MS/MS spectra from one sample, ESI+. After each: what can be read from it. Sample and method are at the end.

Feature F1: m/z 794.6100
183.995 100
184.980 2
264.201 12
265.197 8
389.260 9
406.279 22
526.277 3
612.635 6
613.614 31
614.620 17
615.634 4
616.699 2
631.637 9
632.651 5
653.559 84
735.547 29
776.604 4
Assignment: Ion formula probably C46H85NO7P+. A better scan would help confirm this. Confidence 0.53. RT = 54.2 min.
Peak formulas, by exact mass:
- 265.197: C20H25+
- 613.614: C39H81O4+
- 614.620: C42H80NO+
- 631.637: C43H83O2+
- 653.559: C40H78O4P+

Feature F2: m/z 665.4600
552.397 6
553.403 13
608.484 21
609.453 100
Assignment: Ion formula probably C42H64O4P+. The selected precursor is its M+2 isotope peak. RT = 52.1 min

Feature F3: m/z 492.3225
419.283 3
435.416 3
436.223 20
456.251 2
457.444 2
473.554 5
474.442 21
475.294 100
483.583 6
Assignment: Ion formula probably C28H47NO4P+. This ion alone may not settle the call. Confidence 0.79. RT = 60.1 min.
Peak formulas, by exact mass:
- 475.294: C28H44O4P+ (loss of NH3)

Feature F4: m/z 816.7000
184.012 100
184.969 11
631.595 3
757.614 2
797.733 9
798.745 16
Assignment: Ion formula probably C47H96N2O6P+. The selected precursor is its M+1 isotope peak. RT = 57.6 min

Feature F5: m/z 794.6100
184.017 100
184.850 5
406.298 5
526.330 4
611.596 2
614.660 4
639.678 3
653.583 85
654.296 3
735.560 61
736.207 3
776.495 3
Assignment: Ion formula probably C46H85NO7P+. A better scan would help confirm this. Confidence 0.51. RT = 53.0 min.
Peak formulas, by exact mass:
- 184.017: C7H7NO3P+
- 653.583: C44H77O3+

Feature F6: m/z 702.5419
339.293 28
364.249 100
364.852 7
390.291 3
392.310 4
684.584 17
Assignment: Ranked ion formulas (unconfirmed): C39H77NO7P+ (score 0.28, explains 71%). RT = 54.2 min

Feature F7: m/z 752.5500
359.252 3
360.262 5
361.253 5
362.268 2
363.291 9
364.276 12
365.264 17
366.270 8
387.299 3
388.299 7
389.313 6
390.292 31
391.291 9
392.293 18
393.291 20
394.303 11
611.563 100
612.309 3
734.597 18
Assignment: Ion formula probably C43H77NO7P+. The selected precursor is its M+2 isotope peak. Confidence 0.52. RT = 45.0 min

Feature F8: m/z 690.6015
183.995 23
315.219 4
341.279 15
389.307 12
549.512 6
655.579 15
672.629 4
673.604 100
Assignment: Ion formula probably C43H80NO5+. RT = 56.4 min

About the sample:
Organism: Homo sapiens
Mass spectrometer: LTQ Orbitrap Velos
Preparation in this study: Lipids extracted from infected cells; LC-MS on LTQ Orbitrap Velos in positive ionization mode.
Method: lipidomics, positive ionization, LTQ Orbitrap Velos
Material: cells
Dose: MOI 5
Time: 12 h post-infection
Strain: 2B4
Treatment: icSARS-CoV infection
Study: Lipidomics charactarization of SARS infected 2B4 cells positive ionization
